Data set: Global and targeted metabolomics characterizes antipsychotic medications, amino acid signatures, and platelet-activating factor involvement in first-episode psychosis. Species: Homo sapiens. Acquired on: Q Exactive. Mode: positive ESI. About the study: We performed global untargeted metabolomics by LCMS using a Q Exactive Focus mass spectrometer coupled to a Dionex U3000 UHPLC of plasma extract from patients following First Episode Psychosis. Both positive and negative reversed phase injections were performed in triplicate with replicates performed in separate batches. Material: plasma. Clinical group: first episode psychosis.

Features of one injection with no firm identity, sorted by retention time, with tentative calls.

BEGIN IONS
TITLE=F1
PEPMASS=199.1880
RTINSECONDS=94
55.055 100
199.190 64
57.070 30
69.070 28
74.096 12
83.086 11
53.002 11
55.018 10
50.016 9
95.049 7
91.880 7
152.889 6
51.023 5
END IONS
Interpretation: C12H24NO+; most likely C12H23NO as [M+H]+. No structure assigned. What was isolated is the M+1 isotope of that ion. Confidence 0.91.

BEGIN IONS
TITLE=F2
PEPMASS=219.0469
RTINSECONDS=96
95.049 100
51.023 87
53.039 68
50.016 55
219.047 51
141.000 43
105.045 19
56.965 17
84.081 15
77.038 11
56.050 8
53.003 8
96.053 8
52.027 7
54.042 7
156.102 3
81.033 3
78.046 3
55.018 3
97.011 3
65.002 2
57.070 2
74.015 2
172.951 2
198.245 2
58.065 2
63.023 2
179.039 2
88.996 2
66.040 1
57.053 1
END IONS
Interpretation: Mass differences fit C6H6 to 141.000. Low-mass fragments fit 95.049 C6H7O+, 77.038 C6H5+, 53.039 C4H5+, 51.023 C4H3+. No formula scored well. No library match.

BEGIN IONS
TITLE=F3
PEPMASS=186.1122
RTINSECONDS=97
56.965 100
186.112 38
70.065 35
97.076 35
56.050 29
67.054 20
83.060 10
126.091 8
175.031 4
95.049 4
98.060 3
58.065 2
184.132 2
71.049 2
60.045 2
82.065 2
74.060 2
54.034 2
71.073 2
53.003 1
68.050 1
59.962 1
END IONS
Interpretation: Ion formula probably C9H16NO3+. A better scan would help confirm this. Some main peaks are unassigned, so the spectrum may be mixed.

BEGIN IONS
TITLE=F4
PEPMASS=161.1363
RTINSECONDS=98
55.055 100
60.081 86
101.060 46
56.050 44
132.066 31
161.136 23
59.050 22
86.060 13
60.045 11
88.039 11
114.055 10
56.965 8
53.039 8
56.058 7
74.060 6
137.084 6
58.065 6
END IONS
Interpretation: Composition C8H18NO2+; not identified further. What was isolated is the M+1 isotope of that ion. Confidence 0.94.

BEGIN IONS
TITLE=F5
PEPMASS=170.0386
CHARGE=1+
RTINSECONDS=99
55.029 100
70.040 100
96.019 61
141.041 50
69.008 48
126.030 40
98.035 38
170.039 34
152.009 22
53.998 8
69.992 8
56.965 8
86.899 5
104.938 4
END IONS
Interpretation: [M+H]+ of C5H4N4O3, probably Uric acid, O=c1[nH]c(=O)c2[nH]c(O)nc2[nH]1. What was isolated is the M+1 isotope of that ion. Confidence 0.81.

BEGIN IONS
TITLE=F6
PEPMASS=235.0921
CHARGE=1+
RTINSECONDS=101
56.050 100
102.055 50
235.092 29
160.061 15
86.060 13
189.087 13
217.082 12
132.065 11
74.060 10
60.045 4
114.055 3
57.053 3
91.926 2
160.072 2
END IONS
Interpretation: [M+H]+ of C8H14N2O6; best candidate, uncertain: Ethylenediaminetriacetic acid, O=C(O)CNCCN(CC(=O)O)CC(=O)O. Class: Carboxylic acids and derivatives. Confidence 0.69.
Fragment ions: 235.092 C8H15N2O6+ (precursor) | 217.082 C8H13N2O5+ | 189.087 C7H13N2O4+ | 160.061 C6H10NO4+ | 132.065 C5H10NO3+ | 102.055 C4H8NO2+ | 86.060 C4H8NO+ | 74.060 C3H8NO+ | 56.050 C3H6N+
Ranked candidates for C8H14N2O6 [M+H]+: Ethylenediaminetriacetic acid, O=C(O)CNCCN(CC(=O)O)CC(=O)O (69%) | not listed (31%)

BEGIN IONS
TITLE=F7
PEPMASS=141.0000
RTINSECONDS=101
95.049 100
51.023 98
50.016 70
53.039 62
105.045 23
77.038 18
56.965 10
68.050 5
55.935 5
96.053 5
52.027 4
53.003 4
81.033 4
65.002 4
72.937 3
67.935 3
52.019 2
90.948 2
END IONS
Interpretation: Composition C6H5O2S+; not identified further. Confidence 1.00.
Fragment ions: 77.038 C6H5+ | 53.039 C4H5+ | 53.003 C3HO+ | 51.023 C4H3+ | 50.016 C4H2+•

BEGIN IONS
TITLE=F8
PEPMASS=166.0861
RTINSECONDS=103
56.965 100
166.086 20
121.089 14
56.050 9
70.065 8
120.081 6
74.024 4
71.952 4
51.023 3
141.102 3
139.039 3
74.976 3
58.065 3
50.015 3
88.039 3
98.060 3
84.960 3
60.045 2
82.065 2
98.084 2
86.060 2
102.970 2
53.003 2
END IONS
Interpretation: Ion formula probably C9H12NO2+. Some main peaks are unassigned, so the spectrum may be mixed.

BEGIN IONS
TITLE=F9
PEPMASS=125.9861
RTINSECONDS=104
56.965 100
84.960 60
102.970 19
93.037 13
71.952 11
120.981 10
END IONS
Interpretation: Likely inorganic or metal-containing ion. Confidence 0.80.

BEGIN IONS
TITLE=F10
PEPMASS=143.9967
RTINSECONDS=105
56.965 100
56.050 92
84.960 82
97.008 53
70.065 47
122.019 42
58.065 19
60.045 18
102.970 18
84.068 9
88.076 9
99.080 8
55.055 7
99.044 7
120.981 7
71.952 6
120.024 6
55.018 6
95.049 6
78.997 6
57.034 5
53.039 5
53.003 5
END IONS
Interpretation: Low-mass fragments fit 55.018 C3H3O+. No formula scored well. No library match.

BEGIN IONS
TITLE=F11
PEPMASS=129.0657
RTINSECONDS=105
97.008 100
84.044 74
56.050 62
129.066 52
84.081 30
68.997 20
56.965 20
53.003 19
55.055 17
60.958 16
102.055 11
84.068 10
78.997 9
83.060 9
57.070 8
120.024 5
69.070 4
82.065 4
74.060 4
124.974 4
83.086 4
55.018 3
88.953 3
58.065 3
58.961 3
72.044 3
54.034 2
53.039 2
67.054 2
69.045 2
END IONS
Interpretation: Ion formula probably C5H9N2O2+. Confidence 0.90.
Fragment ions: 129.066 C5H9N2O2+ (precursor) | 102.055 C4H8NO2+ | 84.044 C4H6NO+ | 83.060 C4H7N2+ | 68.997 C3HO2+ | 57.070 C4H9+ | 56.050 C3H6N+ | 55.055 C4H7+ | 53.003 C3HO+
Ranked candidates for C5H10N2O3 [M+H-H2O]+: Glutamine, NC(=O)CCC(N)C(=O)O (16%) | not listed (84%)

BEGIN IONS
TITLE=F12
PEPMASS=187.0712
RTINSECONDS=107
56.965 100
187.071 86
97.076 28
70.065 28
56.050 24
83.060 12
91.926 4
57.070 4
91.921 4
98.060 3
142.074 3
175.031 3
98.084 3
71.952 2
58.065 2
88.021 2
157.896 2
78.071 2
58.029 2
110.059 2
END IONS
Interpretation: Composition C7H11N2O4+; not identified further. A better scan would help confirm this.

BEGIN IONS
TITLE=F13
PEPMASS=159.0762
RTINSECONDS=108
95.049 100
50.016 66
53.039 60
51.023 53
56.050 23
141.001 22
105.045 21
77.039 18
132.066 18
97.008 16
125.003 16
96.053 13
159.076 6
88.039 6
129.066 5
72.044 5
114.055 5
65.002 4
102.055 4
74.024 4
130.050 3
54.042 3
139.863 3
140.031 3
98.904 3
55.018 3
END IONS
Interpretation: Ion formula probably C6H11N2O3+. Another ion of the same compound would help confirm this. Confidence 0.69.
Fragment ions: 159.076 C6H11N2O3+ (precursor) | 132.066 C5H10NO3+ | 129.066 C5H9N2O2+ | 114.055 C5H8NO2+ | 105.045 C6H5N2+ | 88.039 C3H6NO2+ | 72.044 C3H6NO+ | 65.002 C4HO+ | 56.050 C3H6N+ | 53.039 C4H5+ | 51.023 C4H3+ | 50.016 C4H2+•

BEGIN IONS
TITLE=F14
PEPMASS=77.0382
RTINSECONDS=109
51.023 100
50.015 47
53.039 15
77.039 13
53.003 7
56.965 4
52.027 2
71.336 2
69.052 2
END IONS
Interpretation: [M+H-H2O]+ of C6H6O; best candidate, uncertain: Phenol, Oc1ccccc1. Confidence 0.68.
Fragment ions: 77.039 C6H5+ (precursor) | 51.023 C4H3+ | 50.015 C4H2+•
Ranked candidates for C6H6O [M+H-H2O]+: Phenol, Oc1ccccc1 (68%) | not listed (32%)

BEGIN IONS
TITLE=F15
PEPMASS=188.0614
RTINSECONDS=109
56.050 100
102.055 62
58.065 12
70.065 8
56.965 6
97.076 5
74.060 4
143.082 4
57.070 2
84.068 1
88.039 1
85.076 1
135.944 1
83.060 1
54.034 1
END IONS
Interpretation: Low-mass fragments fit 97.076 C5H9N2+. No formula scored well. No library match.

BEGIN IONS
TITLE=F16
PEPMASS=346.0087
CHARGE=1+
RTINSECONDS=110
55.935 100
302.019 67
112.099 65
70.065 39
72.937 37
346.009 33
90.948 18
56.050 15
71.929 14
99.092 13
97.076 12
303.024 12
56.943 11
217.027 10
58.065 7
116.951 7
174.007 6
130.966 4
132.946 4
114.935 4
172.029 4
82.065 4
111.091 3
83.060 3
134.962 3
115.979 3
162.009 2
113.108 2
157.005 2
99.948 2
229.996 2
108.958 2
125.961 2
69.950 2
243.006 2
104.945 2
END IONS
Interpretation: Likely iron adduct ion: FeC10H14N2O8+. Confidence 0.52.
